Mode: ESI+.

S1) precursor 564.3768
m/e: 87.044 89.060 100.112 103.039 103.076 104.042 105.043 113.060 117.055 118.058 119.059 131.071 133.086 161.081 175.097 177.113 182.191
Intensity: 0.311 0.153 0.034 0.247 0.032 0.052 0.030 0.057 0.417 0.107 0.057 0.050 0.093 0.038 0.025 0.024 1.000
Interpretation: Candidate ion formulas, none certain: C28H54NO10+ 0.11. Small ions: 131.071 C6H11O3+, 117.055 C5H9O3+, 113.060 C6H9O2+, 103.039 C4H7O3+, 89.060 C4H9O2+, 87.044 C4H7O2+. Often a marker: 89.060 (polyethylene glycol unit); isomers are possible. RT = 302 s

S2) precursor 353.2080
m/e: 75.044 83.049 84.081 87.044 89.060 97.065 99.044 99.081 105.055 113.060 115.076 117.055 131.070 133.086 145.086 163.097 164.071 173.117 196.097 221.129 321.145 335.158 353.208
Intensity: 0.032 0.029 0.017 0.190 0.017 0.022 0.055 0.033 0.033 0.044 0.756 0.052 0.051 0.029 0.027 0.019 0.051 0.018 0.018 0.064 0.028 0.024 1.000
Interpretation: Likely formula C18H28N2O5 ([M+H]+, ion C18H29N2O5+). RT = 308 s.
Peak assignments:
  m/z 353.208 C18H29N2O5+ (precursor)
  m/z 221.129 C12H17N2O2+
  m/z 164.071 C9H10NO2+
  m/z 131.070 C6H11O3+
  m/z 117.055 C5H9O3+
  m/z 115.076 C6H11O2+
  m/z 113.060 C6H9O2+
  m/z 105.055 C4H9O3+
  m/z 99.081 C6H11O+
  m/z 99.044 C5H7O2+
  m/z 87.044 C4H7O2+
  m/z 75.044 C3H7O2+

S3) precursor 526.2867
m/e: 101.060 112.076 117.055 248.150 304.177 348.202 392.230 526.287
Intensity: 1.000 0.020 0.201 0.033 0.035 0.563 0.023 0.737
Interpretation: Candidate ion formulas, none certain: C23H44NO12+ 0.89. Under C23H44NO12+: peaks explained: 348.202 C16H30NO7+, 117.055 C5H9O3+, 101.060 C5H9O2+. RT = 307 s

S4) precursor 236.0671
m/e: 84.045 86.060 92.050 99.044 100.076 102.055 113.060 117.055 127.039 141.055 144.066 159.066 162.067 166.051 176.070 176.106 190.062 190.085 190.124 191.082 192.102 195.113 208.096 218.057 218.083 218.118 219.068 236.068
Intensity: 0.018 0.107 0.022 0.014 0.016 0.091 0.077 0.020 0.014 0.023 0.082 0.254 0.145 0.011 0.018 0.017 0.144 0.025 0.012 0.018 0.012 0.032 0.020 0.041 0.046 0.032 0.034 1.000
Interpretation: Ion formula probably C10H10N3O4+. This spectrum alone may not be enough to confirm it. RT = 136 s

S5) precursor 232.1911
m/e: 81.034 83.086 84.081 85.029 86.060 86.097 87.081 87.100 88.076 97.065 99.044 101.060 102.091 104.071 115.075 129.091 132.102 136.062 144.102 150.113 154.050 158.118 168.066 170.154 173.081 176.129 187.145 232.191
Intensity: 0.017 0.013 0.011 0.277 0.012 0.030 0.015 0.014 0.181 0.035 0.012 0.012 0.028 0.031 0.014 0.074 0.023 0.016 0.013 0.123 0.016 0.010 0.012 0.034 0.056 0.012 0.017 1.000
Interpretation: Ion formula probably C12H26NO3+. This scan alone may not settle the call. RT = 127 s.
Peak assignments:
  m/z 232.191 C12H26NO3+ (precursor)
  m/z 176.129 C8H18NO3+
  m/z 170.154 C10H20NO+
  m/z 150.113 C6H16NO3+
  m/z 144.102 C7H14NO2+
  m/z 132.102 C6H14NO2+
  m/z 129.091 C7H13O2+
  m/z 115.075 C6H11O2+
  m/z 104.071 C4H10NO2+
  m/z 102.091 C5H12NO+
  m/z 101.060 C5H9O2+
  m/z 99.044 C5H7O2+
  m/z 97.065 C6H9O+
  m/z 88.076 C4H10NO+
  m/z 87.081 C5H11O+
  m/z 86.097 C5H12N+
  m/z 86.060 C4H8NO+
  m/z 85.029 C4H5O2+
  m/z 83.086 C6H11+
  m/z 81.034 C5H5O+

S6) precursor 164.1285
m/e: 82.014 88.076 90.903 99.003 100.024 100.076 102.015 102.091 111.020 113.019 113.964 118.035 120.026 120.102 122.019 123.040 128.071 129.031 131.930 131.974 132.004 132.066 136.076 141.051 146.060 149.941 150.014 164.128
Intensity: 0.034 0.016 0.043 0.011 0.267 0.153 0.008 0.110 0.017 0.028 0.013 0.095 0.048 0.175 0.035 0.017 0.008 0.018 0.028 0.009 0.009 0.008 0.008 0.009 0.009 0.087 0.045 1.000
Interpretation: Likely formula C7H18NO3 ([M]+, ion C7H18NO3+). RT = 46 s

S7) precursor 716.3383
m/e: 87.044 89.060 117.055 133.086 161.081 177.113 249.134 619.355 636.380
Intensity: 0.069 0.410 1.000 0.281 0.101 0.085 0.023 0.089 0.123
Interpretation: Candidate ion formulas, none certain: C27H58NO18S+ 0.08. Losses from the precursor: SO3 to 636.380. Small ions: 161.081 C7H13O4+, 117.055 C5H9O3+, 89.060 C4H9O2+, 87.044 C4H7O2+. Often a marker: 89.060 (polyethylene glycol unit); isomers are possible. RT = 288 s

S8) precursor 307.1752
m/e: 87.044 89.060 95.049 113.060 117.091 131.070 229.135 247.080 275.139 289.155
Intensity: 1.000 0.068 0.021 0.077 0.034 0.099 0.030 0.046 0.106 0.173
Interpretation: Ion formula probably C14H27O7+. May be an in-source fragment. RT = 257 s.
Peak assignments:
  m/z 131.070 C6H11O3+
  m/z 113.060 C6H9O2+
  m/z 89.060 C4H9O2+
  m/z 87.044 C4H7O2+

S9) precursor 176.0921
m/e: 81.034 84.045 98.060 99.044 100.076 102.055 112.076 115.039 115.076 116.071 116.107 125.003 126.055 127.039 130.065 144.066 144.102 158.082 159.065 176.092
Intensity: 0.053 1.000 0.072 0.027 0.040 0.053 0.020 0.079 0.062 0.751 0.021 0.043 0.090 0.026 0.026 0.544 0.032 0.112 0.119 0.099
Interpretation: Tentatively dimethyl 2-aminopentanedioate, COC(=O)CCC(N)C(=O)OC (C7H13NO4, [M+H]+). Class: Carboxylic acids and derivatives. RT = 63 s.
Peak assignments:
  m/z 176.092 C7H14NO4+ (precursor)
  m/z 159.065 C7H11O4+
  m/z 158.082 C7H12NO3+
  m/z 144.066 C6H10NO3+
  m/z 126.055 C6H8NO2+
  m/z 116.071 C5H10NO2+
  m/z 115.076 C6H11O2+
  m/z 115.039 C5H7O3+
  m/z 102.055 C4H8NO2+
  m/z 100.076 C5H10NO+
  m/z 98.060 C5H8NO+
  m/z 84.045 C4H6NO+
  m/z 81.034 C5H5O+
Ranked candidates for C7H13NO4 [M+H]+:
  dimethyl 2-aminopentanedioate, COC(=O)CCC(N)C(=O)OC, p=0.69
  something else, p=0.31

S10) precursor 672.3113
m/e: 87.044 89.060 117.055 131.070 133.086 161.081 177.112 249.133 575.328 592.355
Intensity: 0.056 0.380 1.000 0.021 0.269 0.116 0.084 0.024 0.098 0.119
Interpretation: Candidate ion formulas, none certain: C25H54NO17S+ 0.09. Losses from the precursor: SO3 to 592.355. Small ions: 161.081 C7H13O4+, 117.055 C5H9O3+, 89.060 C4H9O2+, 87.044 C4H7O2+. Often a marker: 89.060 (polyethylene glycol unit); isomers are possible. RT = 278 s

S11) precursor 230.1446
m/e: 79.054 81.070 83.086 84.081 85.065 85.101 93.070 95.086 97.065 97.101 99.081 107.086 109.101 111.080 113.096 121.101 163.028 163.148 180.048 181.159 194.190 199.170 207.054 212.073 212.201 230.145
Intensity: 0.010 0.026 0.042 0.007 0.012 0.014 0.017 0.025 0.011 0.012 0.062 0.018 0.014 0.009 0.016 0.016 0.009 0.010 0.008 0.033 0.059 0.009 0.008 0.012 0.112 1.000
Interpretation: Unknown. RT = 316 s

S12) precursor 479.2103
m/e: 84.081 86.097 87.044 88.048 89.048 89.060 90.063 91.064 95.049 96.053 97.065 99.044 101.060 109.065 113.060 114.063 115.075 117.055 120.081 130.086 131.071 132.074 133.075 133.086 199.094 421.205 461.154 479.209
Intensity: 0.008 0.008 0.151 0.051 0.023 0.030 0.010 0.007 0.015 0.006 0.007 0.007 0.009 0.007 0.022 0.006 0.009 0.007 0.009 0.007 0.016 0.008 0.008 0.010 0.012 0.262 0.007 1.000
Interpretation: Likely formula C19H36O12 ([M+Na]+, ion C19H36NaO12+). Another ion of the same compound would help confirm this. RT = 282 s.
Peak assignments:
  m/z 479.209 C19H36NaO12+ (precursor)
  m/z 421.205 C17H34NaO10+
  m/z 199.094 C8H16NaO4+
  m/z 131.071 C6H11O3+
  m/z 113.060 C6H9O2+
  m/z 95.049 C6H7O+
  m/z 89.060 C4H9O2+
  m/z 87.044 C4H7O2+

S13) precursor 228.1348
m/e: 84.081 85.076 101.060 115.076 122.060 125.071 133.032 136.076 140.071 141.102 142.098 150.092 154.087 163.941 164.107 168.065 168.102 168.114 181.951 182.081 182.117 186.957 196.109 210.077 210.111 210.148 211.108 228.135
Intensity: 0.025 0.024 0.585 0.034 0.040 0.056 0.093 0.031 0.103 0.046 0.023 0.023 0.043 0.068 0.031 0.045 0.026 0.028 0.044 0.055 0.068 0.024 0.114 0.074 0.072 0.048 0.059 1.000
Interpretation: Ion formula probably C10H18N3O3+. This spectrum alone may not be enough to confirm it. RT = 124 s.
Peak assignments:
  m/z 228.135 C10H18N3O3+ (precursor)
  m/z 211.108 C10H15N2O3+
  m/z 182.081 C9H12NO3+
  m/z 168.114 C8H14N3O+
  m/z 168.102 C9H14NO2+
  m/z 168.065 C8H10NO3+
  m/z 154.087 C8H12NO2+
  m/z 141.102 C7H13N2O+
  m/z 140.071 C7H10NO2+
  m/z 136.076 C8H10NO+
  m/z 125.071 C6H9N2O+
  m/z 122.060 C7H8NO+
  m/z 115.076 C6H11O2+
  m/z 101.060 C5H9O2+
  m/z 85.076 C4H9N2+
  m/z 84.081 C5H10N+
Ranked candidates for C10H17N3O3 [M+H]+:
  CC(C)CC1NC(=O)C(CC(N)=O)NC1=O, p=0.16
  Cordycedipeptide A, CCC(C)C1NC(=O)C(CC(N)=O)NC1=O, p=0.06
  something else, p=0.78

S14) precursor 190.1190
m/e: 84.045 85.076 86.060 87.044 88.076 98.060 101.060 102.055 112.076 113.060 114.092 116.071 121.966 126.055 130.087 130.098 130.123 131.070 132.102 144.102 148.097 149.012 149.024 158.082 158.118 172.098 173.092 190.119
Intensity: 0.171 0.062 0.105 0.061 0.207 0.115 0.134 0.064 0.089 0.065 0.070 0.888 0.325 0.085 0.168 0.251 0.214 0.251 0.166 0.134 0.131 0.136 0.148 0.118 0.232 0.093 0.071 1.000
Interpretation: Likely formula C7H15N3O3 ([M+H]+, ion C7H16N3O3+). RT = 57 s.
Peak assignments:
  m/z 190.119 C7H16N3O3+ (precursor)
  m/z 173.092 C7H13N2O3+
  m/z 148.097 C6H14NO3+
  m/z 132.102 C6H14NO2+
  m/z 131.070 C6H11O3+
  m/z 130.098 C5H12N3O+
  m/z 130.087 C6H12NO2+
  m/z 126.055 C6H8NO2+
  m/z 116.071 C5H10NO2+
  m/z 114.092 C6H12NO+
  m/z 113.060 C6H9O2+
  m/z 112.076 C6H10NO+
  m/z 102.055 C4H8NO2+
  m/z 101.060 C5H9O2+
  m/z 98.060 C5H8NO+
  m/z 88.076 C4H10NO+
  m/z 87.044 C4H7O2+
  m/z 86.060 C4H8NO+
  m/z 85.076 C4H9N2+
  m/z 84.045 C4H6NO+

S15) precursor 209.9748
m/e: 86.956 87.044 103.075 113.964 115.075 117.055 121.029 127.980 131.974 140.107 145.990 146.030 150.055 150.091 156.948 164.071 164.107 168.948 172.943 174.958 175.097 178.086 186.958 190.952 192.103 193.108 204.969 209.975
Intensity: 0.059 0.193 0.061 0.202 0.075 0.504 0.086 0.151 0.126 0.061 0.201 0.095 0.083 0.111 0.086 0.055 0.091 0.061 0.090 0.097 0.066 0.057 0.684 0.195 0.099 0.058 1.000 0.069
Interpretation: No confident match or formula. RT = 49 s

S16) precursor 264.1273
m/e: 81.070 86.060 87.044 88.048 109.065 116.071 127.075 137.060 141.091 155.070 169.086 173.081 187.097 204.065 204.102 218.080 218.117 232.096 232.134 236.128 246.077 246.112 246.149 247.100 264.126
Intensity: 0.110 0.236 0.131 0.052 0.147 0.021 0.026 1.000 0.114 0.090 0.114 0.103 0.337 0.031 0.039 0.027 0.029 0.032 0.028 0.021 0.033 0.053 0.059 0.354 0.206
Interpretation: Candidate ion formulas, none certain: C11H22NO4S+ 0.69. Under C11H22NO4S+: fragment formulas: 247.100 C11H19O4S+, 187.097 C9H15O4+, 173.081 C8H13O4+, 169.086 C9H13O3+, 155.070 C8H11O3+, 141.091 C8H13O2+, 137.060 C8H9O2+, 109.065 C7H9O+, 87.044 C4H7O2+, 86.060 C4H8NO+, 81.070 C6H9+. Losses from the precursor: NH3 to 247.100. RT = 240 s

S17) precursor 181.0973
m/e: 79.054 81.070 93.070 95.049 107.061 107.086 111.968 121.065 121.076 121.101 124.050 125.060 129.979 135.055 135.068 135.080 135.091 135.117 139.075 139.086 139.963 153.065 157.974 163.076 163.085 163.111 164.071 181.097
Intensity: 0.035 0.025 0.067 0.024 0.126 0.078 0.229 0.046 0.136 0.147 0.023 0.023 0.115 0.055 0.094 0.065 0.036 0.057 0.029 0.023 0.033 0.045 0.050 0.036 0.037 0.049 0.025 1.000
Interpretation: The ion is C9H13N2O2+. RT = 80 s.
Peak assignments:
  m/z 181.097 C9H13N2O2+ (precursor)
  m/z 164.071 C9H10NO2+
  m/z 153.065 C7H9N2O2+
  m/z 139.086 C7H11N2O+
  m/z 139.075 C8H11O2+
  m/z 135.091 C8H11N2+
  m/z 135.068 C8H9NO+•
  m/z 135.055 C7H7N2O+
  m/z 125.060 C7H9O2+
  m/z 121.076 C7H9N2+
  m/z 121.065 C8H9O+
  m/z 107.086 C8H11+
  m/z 107.061 C6H7N2+
  m/z 95.049 C6H7O+
  m/z 93.070 C7H9+
  m/z 81.070 C6H9+
  m/z 79.054 C6H7+

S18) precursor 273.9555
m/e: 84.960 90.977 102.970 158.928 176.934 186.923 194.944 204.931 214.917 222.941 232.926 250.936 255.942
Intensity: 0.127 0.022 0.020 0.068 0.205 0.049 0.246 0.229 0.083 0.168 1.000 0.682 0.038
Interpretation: Reads as inorganic or metal-containing ion. RT = 36 s

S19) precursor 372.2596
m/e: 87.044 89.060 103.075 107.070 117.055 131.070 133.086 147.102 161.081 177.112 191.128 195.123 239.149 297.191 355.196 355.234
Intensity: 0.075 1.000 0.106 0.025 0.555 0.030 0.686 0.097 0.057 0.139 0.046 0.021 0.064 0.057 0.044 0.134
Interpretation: Likely formula C16H34O8 ([M+NH4]+, ion C16H38NO8+). RT = 251 s.
Peak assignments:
  m/z 355.234 C16H35O8+
  m/z 297.191 C13H29O7+
  m/z 239.149 C10H23O6+
  m/z 191.128 C9H19O4+
  m/z 177.112 C8H17O4+
  m/z 161.081 C7H13O4+
  m/z 147.102 C7H15O3+
  m/z 117.055 C5H9O3+
  m/z 103.075 C5H11O2+
  m/z 89.060 C4H9O2+
  m/z 87.044 C4H7O2+

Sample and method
Source given for the study: environmental samples
MS platform: Q Exactive
Material: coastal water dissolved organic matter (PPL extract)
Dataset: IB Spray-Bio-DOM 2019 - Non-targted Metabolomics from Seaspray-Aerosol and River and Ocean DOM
